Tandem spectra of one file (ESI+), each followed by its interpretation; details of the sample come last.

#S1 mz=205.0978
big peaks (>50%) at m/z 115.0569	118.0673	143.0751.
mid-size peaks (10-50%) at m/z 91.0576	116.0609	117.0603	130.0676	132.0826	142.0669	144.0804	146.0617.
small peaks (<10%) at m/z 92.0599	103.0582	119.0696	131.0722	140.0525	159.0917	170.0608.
Ion formula probably C11H13N2O2+. A better scan would help confirm this. Much of the strong signal is not assigned to this ion. Elutes at 39 s.

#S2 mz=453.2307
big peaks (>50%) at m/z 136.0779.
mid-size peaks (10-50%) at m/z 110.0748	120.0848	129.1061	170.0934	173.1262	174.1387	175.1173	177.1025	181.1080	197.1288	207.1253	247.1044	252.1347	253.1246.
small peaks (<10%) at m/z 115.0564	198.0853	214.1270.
Ion formula probably C21H33N4O7+. A better scan would help confirm this. Much of the strong signal is not assigned to this ion. Elutes at 170 s.

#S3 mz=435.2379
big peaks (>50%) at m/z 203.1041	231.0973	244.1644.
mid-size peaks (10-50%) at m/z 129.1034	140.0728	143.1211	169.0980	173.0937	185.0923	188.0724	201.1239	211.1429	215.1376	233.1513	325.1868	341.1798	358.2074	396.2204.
No annotation. Elutes at 38 s.

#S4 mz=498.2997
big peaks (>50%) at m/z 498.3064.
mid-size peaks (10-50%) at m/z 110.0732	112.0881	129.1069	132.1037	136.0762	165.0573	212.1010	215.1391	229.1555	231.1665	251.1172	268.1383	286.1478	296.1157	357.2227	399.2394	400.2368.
Ion C22H40N7O6+, likely [M+H]+ of C22H39N7O6; structure open. A better scan would help confirm this. Estimated probability 0.84. Elutes at 189 s.
Structure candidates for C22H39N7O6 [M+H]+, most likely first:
  CC(C)CC(NC(=O)C(CCCNC(=N)N)NC(=O)C1CCC(=O)N1)C(=O)NC(C(=O)O)C(C)C (in silico), p=10%
  CCC(C)C(NC(=O)C(CCCNC(=N)N)NC(=O)C1CCC(=O)N1)C(=O)NC(C(=O)O)C(C)C (in silico), p=4%
  not listed, p=86%
Fragment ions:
  498.3064 = C22H40N7O6+ precursor
  400.2368 = C21H30N5O3+
  399.2394 = C17H31N6O5+
  296.1157 = C14H18NO6+
  229.1555 = C11H21N2O3+
  165.0573 = C12H7N+•
  136.0762 = C8H10NO+
  132.1037 = C6H14NO2+
  112.0881 = C5H10N3+

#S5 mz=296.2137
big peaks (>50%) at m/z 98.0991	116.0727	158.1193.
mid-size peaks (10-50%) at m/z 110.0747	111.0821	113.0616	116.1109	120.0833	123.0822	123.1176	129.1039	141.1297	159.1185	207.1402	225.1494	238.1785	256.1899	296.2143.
Low-mass fragments fit 159.1185 C12H15+, 123.1176 C9H15+. Elutes at 184 s.

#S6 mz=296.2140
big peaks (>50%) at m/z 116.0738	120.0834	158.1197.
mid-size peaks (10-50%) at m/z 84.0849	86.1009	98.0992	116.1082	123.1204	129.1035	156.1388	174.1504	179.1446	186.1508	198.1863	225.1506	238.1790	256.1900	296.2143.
No annotation. Elutes at 39 s.

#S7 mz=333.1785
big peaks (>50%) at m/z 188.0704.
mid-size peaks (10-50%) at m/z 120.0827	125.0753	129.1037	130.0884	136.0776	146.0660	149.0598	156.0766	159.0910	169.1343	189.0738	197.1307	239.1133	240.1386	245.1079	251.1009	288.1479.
Low-mass fragments fit 136.0776 C8H10NO+, 129.1037 C6H13N2O+, 120.0827 C8H10N+. Commonly read as 136.0776 (tyrosine immonium), 120.0827 (phenylalanine immonium), though other structures fit. Elutes at 179 s.

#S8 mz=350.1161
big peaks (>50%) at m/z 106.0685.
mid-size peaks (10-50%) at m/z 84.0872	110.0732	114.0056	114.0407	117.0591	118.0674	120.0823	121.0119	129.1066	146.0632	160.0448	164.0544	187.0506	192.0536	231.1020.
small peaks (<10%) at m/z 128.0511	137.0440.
[M+H]+ of C16H19N3O4S; probably Ampicillin, CC1(C)SC2C(NC(=O)C(N)c3ccccc3)C(=O)N2C1C(=O)O or a near isomer. Likely class: Lactams. Estimated probability 0.78. Elutes at 182 s.
Structure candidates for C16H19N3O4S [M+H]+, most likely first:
  Ampicillin, CC1(C)SC2C(NC(=O)C(N)c3ccccc3)C(=O)N2C1C(=O)O, p=78%
  CC1(C)SC(=O)C(NC(=O)C(N)c2ccccc2)=CNC1C(=O)O, p=5%
  CC1(C)SC2(N)C(C(=O)C(N)c3ccccc3)C(=O)N2C1C(=O)O, p=3%
  not listed, p=14%
Fragment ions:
  192.0536 = C9H8N2O3+•
  187.0506 = C10H7N2O2+
  164.0544 = C9H10NS+
  160.0448 = C6H10NO2S+
  128.0511 = C9H6N+
  121.0119 = C7H5S+
  120.0823 = C8H10N+
  117.0591 = C8H7N+•
  114.0056 = C3H2N2O3+•
  106.0685 = C4H12NS+

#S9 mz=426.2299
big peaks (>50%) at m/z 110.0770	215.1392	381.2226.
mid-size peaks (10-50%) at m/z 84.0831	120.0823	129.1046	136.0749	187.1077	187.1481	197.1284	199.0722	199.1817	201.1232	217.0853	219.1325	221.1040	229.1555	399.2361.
Low-mass fragments fit 120.0823 C8H10N+. Commonly read as 120.0823 (phenylalanine immonium), though other structures fit. Elutes at 181 s.

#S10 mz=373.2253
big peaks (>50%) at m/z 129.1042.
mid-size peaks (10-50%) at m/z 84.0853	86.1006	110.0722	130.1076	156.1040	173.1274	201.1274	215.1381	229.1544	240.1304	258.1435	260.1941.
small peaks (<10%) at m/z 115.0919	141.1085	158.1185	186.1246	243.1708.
Low-mass fragments fit 156.1040 C8H14NO2+, 129.1042 C6H13N2O+. Elutes at 174 s.

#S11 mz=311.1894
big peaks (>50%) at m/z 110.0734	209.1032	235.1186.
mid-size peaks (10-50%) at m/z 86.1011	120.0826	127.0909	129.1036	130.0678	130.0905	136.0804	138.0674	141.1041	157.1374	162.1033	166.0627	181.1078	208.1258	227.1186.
Low-mass fragments fit 141.1041 C7H13N2O+, 129.1036 C6H13N2O+, 120.0826 C8H10N+. Commonly read as 120.0826 (phenylalanine immonium), though other structures fit. Elutes at 187 s.

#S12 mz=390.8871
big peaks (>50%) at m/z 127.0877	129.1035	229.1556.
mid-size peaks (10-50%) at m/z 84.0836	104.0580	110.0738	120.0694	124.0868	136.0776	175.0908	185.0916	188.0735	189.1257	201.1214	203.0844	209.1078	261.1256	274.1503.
Low-mass fragments fit 136.0776 C8H10NO+, 129.1035 C6H13N2O+. Commonly read as 136.0776 (tyrosine immonium), though other structures fit. Elutes at 190 s.

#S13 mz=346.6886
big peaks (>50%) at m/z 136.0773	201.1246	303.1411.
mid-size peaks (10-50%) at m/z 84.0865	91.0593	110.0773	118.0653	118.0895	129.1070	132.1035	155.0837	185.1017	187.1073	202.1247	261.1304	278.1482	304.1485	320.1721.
Low-mass fragments fit 136.0773 C8H10NO+, 132.1035 C6H14NO2+, 118.0653 C8H8N+. Commonly read as 136.0773 (tyrosine immonium), though other structures fit. Elutes at 171 s.

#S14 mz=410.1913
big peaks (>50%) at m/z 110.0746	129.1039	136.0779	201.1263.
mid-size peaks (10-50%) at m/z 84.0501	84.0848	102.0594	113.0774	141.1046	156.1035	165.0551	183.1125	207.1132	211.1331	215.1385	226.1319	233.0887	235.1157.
Composition C19H28N3O7+; not identified further. A better scan would help confirm this. Elutes at 187 s.

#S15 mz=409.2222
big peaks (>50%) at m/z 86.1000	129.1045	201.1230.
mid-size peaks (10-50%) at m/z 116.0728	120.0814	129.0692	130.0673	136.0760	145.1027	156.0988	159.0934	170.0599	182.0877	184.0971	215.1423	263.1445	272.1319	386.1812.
Low-mass fragments fit 145.1027 C11H13+, 120.0814 C8H10N+. Commonly read as 120.0814 (phenylalanine immonium), though other structures fit. Elutes at 178 s.

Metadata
Organism or sample type: Homo sapiens
MS platform: maXis
Study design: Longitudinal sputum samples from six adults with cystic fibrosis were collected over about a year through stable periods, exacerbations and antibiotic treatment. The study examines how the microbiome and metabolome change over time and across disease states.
This injection: material: sputum; extract: ethyl acetate and methanol; method: Bruker maXis Impact II, C18 reversed-phase LC-MS/MS; clinical group: cystic fibrosis
Study: Longitudinal CF Sputum Samples
